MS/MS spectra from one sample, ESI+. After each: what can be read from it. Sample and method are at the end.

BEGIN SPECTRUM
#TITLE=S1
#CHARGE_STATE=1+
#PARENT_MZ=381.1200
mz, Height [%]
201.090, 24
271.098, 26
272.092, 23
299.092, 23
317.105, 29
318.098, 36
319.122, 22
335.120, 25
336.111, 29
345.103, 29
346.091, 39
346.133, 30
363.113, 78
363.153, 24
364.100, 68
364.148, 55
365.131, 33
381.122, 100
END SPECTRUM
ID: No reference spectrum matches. Formula: undetermined. Mass differences fit CH2O2 + H2O to 317.105. RT = 2.5 min

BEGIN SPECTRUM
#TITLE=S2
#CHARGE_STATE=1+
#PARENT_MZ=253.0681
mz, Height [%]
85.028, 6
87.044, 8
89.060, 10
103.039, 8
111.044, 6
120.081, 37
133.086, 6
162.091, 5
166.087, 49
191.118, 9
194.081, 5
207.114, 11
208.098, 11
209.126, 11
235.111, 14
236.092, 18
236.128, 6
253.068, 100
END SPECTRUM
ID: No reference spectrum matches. Formula: undetermined. Small ions: 103.039 C4H7O3+, 89.060 C4H9O2+, 87.044 C4H7O2+, 85.028 C4H5O2+. Possible markers: 89.060 (polyethylene glycol unit). RT = 2.4 min

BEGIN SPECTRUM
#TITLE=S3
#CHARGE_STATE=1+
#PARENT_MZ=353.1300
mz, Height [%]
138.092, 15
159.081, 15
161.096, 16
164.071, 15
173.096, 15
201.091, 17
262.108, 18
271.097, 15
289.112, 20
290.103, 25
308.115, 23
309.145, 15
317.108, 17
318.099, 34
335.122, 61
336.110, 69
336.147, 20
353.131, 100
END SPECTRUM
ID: Best ion formula, uncertain: C17H19F2N2O4+. This scan alone may not settle the call. RT = 2.4 min.
Assigned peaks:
353.131 C17H19F2N2O4+ (precursor)
335.122 C17H17F2N2O3+ (loss of H2O)
317.108 C17H15F2N2O2+ (loss of 2 H2O)
271.097 C16H15O4+ (loss of CH4F2N2)
262.108 C14H16NO4+ (loss of C3H3F2N)
173.096 C12H13O+ (loss of C5H6F2N2O3)
164.071 C9H10NO2+ (loss of C8H9F2NO2)
161.096 C11H13O+ (loss of C6H6F2N2O3)

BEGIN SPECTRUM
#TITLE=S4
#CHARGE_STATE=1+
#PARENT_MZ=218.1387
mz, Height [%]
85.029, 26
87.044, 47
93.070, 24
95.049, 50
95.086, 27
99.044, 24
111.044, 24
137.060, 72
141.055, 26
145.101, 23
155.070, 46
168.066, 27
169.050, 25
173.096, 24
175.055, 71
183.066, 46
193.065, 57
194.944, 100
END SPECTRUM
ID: Best ion formula, uncertain: C10H20NO4+. RT = 2.5 min.
Assigned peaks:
155.070 C8H11O3+ (loss of C2H9NO)
141.055 C7H9O3+ (loss of C3H11NO)
137.060 C8H9O2+ (loss of C2H11NO2)
111.044 C6H7O2+ (loss of C4H13NO2)
99.044 C5H7O2+ (loss of C5H13NO2)
95.086 C7H11+ (loss of C3H9NO4)
95.049 C6H7O+ (loss of C4H13NO3)
93.070 C7H9+ (loss of C3H11NO4)
87.044 C4H7O2+ (loss of C6H13NO2)
85.029 C4H5O2+ (loss of C6H15NO2)

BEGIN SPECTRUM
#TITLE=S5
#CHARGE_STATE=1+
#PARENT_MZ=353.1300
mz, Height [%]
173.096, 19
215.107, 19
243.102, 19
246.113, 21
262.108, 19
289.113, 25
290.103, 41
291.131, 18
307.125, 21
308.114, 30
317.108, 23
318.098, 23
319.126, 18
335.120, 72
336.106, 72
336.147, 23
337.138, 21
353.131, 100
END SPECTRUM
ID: Best ion formula, uncertain: C17H19F2N2O4+. This scan alone may not settle the call. RT = 2.5 min.
Assigned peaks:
353.131 C17H19F2N2O4+ (precursor)
336.106 C17H16F2NO4+ (loss of NH3)
335.120 C17H17F2N2O3+ (loss of H2O)
317.108 C17H15F2N2O2+ (loss of 2 H2O)
307.125 C16H17F2N2O2+ (loss of CH2O2)
291.131 C16H17F2N2O+ (loss of CH2O3)
262.108 C14H16NO4+ (loss of C3H3F2N)

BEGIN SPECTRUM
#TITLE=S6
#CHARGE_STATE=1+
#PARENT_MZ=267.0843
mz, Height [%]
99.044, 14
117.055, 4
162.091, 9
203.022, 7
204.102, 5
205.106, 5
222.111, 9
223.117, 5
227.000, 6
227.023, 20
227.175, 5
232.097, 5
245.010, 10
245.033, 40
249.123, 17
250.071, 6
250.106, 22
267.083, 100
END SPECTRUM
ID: Best ion formula, uncertain: C11H16NaO6+. Another ion of the same compound would help confirm this. RT = 2.4 min

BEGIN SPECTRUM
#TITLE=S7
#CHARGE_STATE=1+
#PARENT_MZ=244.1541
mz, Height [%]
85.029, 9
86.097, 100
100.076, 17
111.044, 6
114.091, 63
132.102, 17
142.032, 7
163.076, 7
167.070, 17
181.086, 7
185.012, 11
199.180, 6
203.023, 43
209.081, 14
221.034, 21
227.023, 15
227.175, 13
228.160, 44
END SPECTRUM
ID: Best ion formula, uncertain: C12H22NO4+. RT = 2.4 min.
Assigned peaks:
181.086 C10H13O3+ (loss of C2H9NO)
167.070 C9H11O3+ (loss of C3H11NO)
163.076 C10H11O2+ (loss of C2H11NO2)
132.102 C6H14NO2+ (loss of C6H8O2)
114.091 C6H12NO+ (loss of C6H10O3)
111.044 C6H7O2+ (loss of C6H15NO2)
100.076 C5H10NO+ (loss of C7H12O3)
86.097 C5H12N+ (loss of C7H10O4)
85.029 C4H5O2+ (loss of C8H17NO2)

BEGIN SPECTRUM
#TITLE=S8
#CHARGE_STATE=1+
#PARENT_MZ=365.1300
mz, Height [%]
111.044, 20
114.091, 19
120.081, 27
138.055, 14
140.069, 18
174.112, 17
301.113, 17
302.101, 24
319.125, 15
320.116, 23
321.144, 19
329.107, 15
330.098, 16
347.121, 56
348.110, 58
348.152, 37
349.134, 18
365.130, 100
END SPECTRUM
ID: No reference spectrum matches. Formula: undetermined. Mass differences fit CH2O2 to 319.125, CH2O2 + H2O to 301.113. Small ions: 120.081 C8H10N+. Possible markers: 120.081 (phenylalanine immonium). RT = 2.5 min

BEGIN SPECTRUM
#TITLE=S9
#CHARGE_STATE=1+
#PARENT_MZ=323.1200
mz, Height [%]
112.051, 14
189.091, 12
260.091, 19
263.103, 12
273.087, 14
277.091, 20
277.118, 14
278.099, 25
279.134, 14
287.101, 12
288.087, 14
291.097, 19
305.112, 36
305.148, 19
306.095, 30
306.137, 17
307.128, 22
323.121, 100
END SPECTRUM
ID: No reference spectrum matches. Formula candidates: C19H19N2OS+ 0.38; C13H20N2NaO6+ 0.18. Mass differences fit NH3 to 306.095, CH3NO to 278.099. RT = 2.4 min

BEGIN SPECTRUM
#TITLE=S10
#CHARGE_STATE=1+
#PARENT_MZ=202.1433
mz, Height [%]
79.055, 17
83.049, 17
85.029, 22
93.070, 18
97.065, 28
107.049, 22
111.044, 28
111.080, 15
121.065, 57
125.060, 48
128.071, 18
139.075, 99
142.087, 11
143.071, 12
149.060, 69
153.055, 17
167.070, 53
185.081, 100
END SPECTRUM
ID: Best ion formula, uncertain: C10H20NO3+. RT = 2.5 min.
Assigned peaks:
143.071 C7H11O3+ (loss of C3H9N)
142.087 C7H12NO2+ (loss of C3H8O)
139.075 C8H11O2+ (loss of C2H9NO)
128.071 C6H10NO2+ (loss of C4H10O)
125.060 C7H9O2+ (loss of C3H11NO)
121.065 C8H9O+ (loss of C2H11NO2)
111.080 C7H11O+ (loss of C3H9NO2)
111.044 C6H7O2+ (loss of C4H13NO)
107.049 C7H7O+ (loss of C3H13NO2)
97.065 C6H9O+ (loss of C4H11NO2)
93.070 C7H9+ (loss of C3H11NO3)
85.029 C4H5O2+ (loss of C6H15NO)
83.049 C5H7O+ (loss of C5H13NO2)
79.055 C6H7+ (loss of C4H13NO3)

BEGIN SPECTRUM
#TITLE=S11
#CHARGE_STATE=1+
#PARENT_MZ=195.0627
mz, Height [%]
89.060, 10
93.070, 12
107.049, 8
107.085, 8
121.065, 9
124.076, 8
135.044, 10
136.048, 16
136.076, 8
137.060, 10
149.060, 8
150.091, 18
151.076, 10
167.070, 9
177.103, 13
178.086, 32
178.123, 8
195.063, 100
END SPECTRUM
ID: Best ion formula, uncertain: C8H12NaO4+. The call may need more than this one scan. RT = 2.5 min

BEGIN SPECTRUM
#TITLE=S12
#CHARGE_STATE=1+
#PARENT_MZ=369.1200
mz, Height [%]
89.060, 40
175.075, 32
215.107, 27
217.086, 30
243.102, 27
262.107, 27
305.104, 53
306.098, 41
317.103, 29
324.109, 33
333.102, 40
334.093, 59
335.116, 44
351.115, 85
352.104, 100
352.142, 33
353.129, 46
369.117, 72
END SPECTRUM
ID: Likely metal adduct ion. RT = 2.5 min

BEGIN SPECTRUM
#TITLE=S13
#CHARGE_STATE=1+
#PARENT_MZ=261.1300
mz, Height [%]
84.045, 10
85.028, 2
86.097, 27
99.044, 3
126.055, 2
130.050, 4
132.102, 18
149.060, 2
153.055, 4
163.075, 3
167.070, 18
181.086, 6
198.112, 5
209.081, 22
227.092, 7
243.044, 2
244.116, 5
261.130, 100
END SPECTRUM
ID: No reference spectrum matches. Formula: undetermined. RT = 2.5 min

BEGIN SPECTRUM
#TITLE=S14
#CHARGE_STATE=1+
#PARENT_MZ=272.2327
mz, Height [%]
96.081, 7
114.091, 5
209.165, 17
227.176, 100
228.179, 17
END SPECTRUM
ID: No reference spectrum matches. Formula candidates: C14H30N3O2+ 0.51. The first would be C14H29N3O2 as [M+H]+. Assuming C14H30N3O2+: assigned ions: 227.176 C12H23N2O2+, 209.165 C12H21N2O+, 114.091 C6H12NO+, 96.081 C6H10N+. Mass differences fit C2H7N to 227.176. RT = 2.4 min

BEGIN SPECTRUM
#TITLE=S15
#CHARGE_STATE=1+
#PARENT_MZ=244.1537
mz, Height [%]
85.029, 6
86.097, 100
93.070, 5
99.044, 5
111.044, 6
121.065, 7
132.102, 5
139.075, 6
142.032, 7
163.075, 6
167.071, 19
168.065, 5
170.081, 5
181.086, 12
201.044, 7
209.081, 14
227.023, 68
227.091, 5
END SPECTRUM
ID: Best ion formula, uncertain: C12H22NO4+. Likely class: Carboxylic acids and derivatives. RT = 2.5 min.
Assigned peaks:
181.086 C10H13O3+ (loss of C2H9NO)
170.081 C8H12NO3+ (loss of C4H10O)
167.071 C9H11O3+ (loss of C3H11NO)
163.075 C10H11O2+ (loss of C2H11NO2)
139.075 C8H11O2+ (loss of C4H11NO2)
132.102 C6H14NO2+ (loss of C6H8O2)
121.065 C8H9O+ (loss of C4H13NO3)
111.044 C6H7O2+ (loss of C6H15NO2)
99.044 C5H7O2+ (loss of C7H15NO2)
93.070 C7H9+ (loss of C5H13NO4)
86.097 C5H12N+ (loss of C7H10O4)
85.029 C4H5O2+ (loss of C8H17NO2)

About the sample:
Source given for the study: environmental samples
Acquired on: Q Exactive
Preparation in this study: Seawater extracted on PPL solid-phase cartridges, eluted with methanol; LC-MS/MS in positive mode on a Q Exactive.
Method: positive mode
Material: seawater dissolved organic matter
Extract: PPL solid-phase extraction
Project: Marine DOM Hawaii K-Bay Survey
Tags: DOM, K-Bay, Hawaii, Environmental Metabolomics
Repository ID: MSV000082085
